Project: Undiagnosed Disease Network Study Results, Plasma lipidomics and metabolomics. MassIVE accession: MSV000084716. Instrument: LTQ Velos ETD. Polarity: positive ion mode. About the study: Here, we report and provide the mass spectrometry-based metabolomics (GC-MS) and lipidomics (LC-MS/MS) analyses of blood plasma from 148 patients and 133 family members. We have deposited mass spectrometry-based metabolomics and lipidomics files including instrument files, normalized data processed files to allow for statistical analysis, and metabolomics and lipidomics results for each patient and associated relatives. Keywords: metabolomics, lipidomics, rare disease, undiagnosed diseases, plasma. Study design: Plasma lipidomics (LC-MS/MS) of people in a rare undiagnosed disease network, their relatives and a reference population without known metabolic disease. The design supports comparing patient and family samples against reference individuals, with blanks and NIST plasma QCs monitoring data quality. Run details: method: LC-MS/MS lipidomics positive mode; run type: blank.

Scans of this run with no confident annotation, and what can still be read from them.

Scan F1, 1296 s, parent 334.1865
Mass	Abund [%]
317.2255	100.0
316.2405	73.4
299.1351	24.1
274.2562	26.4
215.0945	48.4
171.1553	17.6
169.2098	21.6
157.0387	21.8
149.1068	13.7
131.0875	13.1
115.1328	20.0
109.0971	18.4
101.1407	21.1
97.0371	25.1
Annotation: Tentative composition C15H28NO7+. A better scan would help confirm this.

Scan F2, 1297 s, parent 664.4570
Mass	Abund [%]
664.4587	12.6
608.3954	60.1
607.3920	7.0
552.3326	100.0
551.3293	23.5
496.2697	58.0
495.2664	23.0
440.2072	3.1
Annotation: Tentative composition C42H64O4P+. The selected precursor is its M+1 isotope peak.

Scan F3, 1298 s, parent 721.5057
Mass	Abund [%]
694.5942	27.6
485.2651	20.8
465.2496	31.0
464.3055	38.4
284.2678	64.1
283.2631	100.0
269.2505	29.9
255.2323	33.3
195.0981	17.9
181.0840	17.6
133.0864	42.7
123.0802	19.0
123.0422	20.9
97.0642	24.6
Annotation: Low-mass fragments fit 133.0864 C6H13O3+, 123.0802 C8H11O+. Formula: undetermined. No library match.

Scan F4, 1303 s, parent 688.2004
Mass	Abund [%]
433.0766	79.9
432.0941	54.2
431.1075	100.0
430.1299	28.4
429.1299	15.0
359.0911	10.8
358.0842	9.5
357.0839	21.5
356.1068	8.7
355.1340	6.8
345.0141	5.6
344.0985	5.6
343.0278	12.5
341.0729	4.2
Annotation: Tentative formulas, best first: C34H35NNaO13+ 0.10. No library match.

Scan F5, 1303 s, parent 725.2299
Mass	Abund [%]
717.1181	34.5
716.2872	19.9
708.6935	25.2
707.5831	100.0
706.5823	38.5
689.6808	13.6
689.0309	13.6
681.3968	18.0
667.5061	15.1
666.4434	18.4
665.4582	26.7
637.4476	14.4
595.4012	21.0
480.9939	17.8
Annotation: Tentative composition C33H41O18+. A better scan would help confirm this.

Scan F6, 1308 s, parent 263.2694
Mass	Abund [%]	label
132.1385	100.0	C7H18NO+
104.9923	9.4
Annotation: Tentative composition C14H35N2O2+.

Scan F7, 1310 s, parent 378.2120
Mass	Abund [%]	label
360.2770	20.0
276.0056	33.7
238.2480	20.8
144.0785	21.3
142.0992	31.6
141.0911	52.0	C8H13O2+
123.0809	28.4	C8H11O+
115.0755	54.1	C6H11O2+
113.0600	29.4	C6H9O2+
109.9534	22.7
101.0596	44.5	C5H9O2+
99.0438	100.0	C5H7O2+
97.0645	61.6	C6H9O+
95.0857	30.2	C7H11+
Annotation: Tentative composition C17H32NO8+. This spectrum alone may not be enough to confirm it.

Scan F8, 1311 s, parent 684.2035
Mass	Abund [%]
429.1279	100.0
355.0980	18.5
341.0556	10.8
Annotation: Reads as siloxane background ion. A better scan would help confirm this.

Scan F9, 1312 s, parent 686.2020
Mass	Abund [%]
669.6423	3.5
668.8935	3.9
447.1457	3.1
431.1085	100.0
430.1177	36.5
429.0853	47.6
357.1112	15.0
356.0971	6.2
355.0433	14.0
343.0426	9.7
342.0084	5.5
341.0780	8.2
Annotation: Reads as siloxane background ion. A better scan would help confirm this.

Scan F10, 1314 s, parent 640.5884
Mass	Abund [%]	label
640.5875	63.1	precursor
311.2946	17.0	C20H39O2+
283.2635	100.0	C18H35O2+
255.2323	15.7	C16H31O2+
Annotation: Tentative composition C39H78NO5+.

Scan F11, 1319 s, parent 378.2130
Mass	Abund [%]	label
362.7769	26.6
360.2958	26.6
360.2493	29.0
318.0164	42.1
142.0996	34.0
141.0910	44.9	C8H13O2+
123.0802	40.2	C8H11O+
115.0758	43.4	C6H11O2+
113.0594	45.2	C6H9O2+
111.0800	31.5	C7H11O+
109.1012	38.1	C8H13+
101.0589	30.8	C5H9O2+
99.0439	100.0	C5H7O2+
97.0645	68.7	C6H9O+
Annotation: Tentative composition C17H32NO8+. A better scan would help confirm this.

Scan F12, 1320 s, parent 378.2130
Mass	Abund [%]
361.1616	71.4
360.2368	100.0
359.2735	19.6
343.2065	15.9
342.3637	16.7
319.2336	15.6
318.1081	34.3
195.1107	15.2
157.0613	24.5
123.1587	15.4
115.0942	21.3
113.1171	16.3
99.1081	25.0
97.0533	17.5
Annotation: Tentative composition C17H32NO8+. A better scan would help confirm this.

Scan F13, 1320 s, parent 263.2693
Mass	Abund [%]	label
245.1534	3.0
132.1384	100.0	C7H18NO+
104.9923	10.3
Annotation: Tentative composition C14H35N2O2+.

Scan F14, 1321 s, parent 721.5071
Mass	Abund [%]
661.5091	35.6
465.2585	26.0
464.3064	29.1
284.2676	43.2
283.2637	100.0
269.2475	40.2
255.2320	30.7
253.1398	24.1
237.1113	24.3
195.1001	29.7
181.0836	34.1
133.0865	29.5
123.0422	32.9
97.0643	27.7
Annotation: Low-mass fragments fit 133.0865 C6H13O3+. Formula: undetermined. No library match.

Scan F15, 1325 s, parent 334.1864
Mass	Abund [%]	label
334.1821	100.0
316.1906	20.3
221.9885	8.1
215.1275	72.7	C11H19O4+
169.0871	15.6
157.0863	14.9	C8H13O3+
147.8553	8.3
131.0707	11.4	C6H11O3+
115.0759	23.4	C6H11O2+
113.0598	17.0	C6H9O2+
101.0810	8.4
101.0594	13.0	C5H9O2+
99.0436	24.4	C5H7O2+
97.0645	25.0	C6H9O+
Annotation: Tentative composition C15H28NO7+. A better scan would help confirm this.

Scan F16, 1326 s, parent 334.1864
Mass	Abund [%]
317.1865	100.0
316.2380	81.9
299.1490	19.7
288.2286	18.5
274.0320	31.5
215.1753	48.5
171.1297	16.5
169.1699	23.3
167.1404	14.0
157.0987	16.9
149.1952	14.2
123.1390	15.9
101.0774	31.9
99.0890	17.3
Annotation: Tentative composition C15H28NO7+. A better scan would help confirm this.

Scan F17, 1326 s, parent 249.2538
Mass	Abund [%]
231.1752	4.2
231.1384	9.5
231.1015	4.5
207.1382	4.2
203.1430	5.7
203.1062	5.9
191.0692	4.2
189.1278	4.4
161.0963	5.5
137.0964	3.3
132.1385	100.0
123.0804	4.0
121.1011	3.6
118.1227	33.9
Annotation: Low-mass fragments fit 132.1385 C7H18NO+, 118.1227 C6H16NO+. Formula: undetermined. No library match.

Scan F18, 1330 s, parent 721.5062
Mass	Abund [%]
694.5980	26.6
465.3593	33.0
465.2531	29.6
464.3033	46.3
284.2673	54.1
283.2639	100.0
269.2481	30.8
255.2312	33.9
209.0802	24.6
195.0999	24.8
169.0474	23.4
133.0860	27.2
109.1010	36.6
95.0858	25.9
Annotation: Low-mass fragments fit 133.0860 C6H13O3+, 109.1010 C8H13+, 95.0858 C7H11+. Formula: undetermined. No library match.

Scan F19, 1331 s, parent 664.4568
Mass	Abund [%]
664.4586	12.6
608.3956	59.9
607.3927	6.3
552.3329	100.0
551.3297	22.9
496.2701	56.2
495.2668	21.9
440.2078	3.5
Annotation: Tentative composition C42H64O4P+. The selected precursor is its M+1 isotope peak.

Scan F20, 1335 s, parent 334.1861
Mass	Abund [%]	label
316.2260	11.7
316.1896	13.8
241.2729	21.4
215.1281	100.0	C11H19O4+
169.0850	15.7
157.0871	11.0
131.0705	17.8	C6H11O3+
123.0809	12.9	C8H11O+
115.0749	17.1	C6H11O2+
113.0595	13.0	C6H9O2+
104.9919	16.9
101.0596	19.1	C5H9O2+
99.0439	38.0	C5H7O2+
97.0645	22.4	C6H9O+
Annotation: Tentative composition C15H28NO7+. A better scan would help confirm this.

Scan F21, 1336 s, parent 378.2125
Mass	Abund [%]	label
360.2520	46.2
157.0878	31.4	C11H11N+•
141.0906	38.8	C8H13O2+
131.0704	31.8	C6H11O3+
123.0805	59.6	C8H11O+
122.9877	27.1
121.1008	30.4	C9H13+
118.9677	32.2
115.0753	35.6	C6H11O2+
109.1015	34.2	C8H13+
101.0591	71.2	C5H9O2+
99.0438	100.0	C5H7O2+
97.0645	70.0	C6H9O+
95.0855	32.7	C7H11+
Annotation: Tentative composition C17H32NO8+. A better scan would help confirm this.

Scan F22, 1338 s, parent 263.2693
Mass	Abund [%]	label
132.1384	100.0	C7H18NO+
104.9922	7.1
Annotation: Tentative composition C14H35N2O2+.

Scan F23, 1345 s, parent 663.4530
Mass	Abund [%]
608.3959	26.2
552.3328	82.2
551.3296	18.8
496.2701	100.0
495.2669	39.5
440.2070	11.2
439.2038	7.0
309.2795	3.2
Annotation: [M+H]+ of C42H63O4P, probably Tris(2,4-di-tert-butylphenyl)phosphate, CC(C)(C)c1ccc(OP(=O)(Oc2ccc(C(C)(C)C)cc2C(C)(C)C)Oc2ccc(C(C)(C)C)cc2C(C)(C)C)c(C(C)(C)C)c1.

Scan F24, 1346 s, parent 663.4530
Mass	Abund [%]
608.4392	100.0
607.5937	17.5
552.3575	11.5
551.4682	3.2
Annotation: Tentative composition C42H64O4P+. A better scan would help confirm this.

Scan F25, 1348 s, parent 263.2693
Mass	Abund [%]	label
132.1384	100.0	C7H18NO+
104.9923	6.6
Annotation: Tentative composition C14H35N2O2+.

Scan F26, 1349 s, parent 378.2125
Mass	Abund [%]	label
365.8372	25.6
318.1364	24.0
318.0174	51.3
283.9608	22.8
268.9957	24.4
257.1489	21.3
157.0855	24.9	C8H13O3+
124.1463	26.0
123.0804	26.1	C8H11O+
115.0752	52.1	C6H11O2+
113.0596	50.9	C6H9O2+
101.0596	35.3	C5H9O2+
99.0439	100.0	C5H7O2+
97.0645	67.2	C6H9O+
Annotation: Tentative composition C17H32NO8+.

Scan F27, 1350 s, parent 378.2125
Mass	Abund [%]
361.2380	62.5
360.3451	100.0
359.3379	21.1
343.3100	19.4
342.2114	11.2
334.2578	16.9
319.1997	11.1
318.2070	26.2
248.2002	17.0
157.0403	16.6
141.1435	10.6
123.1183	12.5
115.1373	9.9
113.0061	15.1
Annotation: Tentative composition C17H32NO8+. A better scan would help confirm this.

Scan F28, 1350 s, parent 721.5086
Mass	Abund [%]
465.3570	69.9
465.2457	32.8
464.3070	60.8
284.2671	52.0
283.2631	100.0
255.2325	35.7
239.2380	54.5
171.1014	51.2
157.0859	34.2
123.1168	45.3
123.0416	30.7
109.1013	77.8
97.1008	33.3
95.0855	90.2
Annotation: Low-mass fragments fit 157.0859 C8H13O3+, 123.1168 C9H15+, 109.1013 C8H13+, 97.1008 C7H13+, 95.0855 C7H11+. Formula: undetermined. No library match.

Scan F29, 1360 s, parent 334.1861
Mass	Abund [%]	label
316.1935	14.9
215.1281	100.0	C11H19O4+
194.9733	10.7
169.0859	27.5	C9H13O3+
157.0872	16.4
131.0703	15.9	C6H11O3+
115.0752	24.1	C6H11O2+
113.0592	17.8	C6H9O2+
111.0802	14.1	C7H11O+
104.9927	20.0
101.0594	21.2	C5H9O2+
99.0437	31.2	C5H7O2+
97.0646	39.9	C6H9O+
95.9250	13.1
Annotation: Tentative composition C15H28NO7+. This spectrum alone may not be enough to confirm it.
